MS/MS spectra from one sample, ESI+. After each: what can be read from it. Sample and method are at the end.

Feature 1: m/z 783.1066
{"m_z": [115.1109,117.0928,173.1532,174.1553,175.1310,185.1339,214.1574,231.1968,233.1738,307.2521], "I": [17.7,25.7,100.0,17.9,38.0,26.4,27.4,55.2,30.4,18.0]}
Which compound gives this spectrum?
Low-mass fragments fit 117.0928 C6H13O2+. No confident formula. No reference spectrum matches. tR 13.0 min.

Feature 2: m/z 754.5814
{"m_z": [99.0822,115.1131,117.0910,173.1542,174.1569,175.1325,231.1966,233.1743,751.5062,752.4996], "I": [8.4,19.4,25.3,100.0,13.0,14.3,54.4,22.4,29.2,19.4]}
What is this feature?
Low-mass fragments fit 99.0822 C6H11O+. Ranked ion formulas (unconfirmed): C43H80NO9+ (score 0.27, explains 76%). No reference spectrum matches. tR 12.3 min.

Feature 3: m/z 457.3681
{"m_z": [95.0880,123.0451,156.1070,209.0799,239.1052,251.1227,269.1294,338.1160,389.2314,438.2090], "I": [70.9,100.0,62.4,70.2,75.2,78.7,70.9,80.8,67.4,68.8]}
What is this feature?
Tentative composition C30H49O3+. tR 12.6 min.

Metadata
Source given for the study: Colostethus panamansis
Instrument: maXis
Medium: R2A broth
Extract: ethyl acetate
Setting: ventral skin
Title: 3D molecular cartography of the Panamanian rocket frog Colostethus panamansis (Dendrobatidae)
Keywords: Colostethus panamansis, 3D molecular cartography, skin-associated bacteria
